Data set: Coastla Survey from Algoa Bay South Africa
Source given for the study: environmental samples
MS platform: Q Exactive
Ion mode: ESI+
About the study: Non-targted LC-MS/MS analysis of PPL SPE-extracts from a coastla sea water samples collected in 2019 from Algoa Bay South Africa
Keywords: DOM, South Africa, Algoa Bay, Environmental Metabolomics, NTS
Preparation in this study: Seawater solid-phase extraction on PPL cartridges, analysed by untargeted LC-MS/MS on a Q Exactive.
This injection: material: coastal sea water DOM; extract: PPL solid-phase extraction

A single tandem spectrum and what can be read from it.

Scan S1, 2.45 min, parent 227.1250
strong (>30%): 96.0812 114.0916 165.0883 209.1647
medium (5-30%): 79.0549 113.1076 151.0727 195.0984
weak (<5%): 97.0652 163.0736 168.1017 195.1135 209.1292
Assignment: Tentative composition C8H15N6O2+. Another ion of the same compound would help confirm this.
Peak assignments: 113.1076: C6H13N2+; 165.0883: C6H9N6+ (C2H6O2 lost); 195.0984: C7H11N6O+ (CH4O lost)
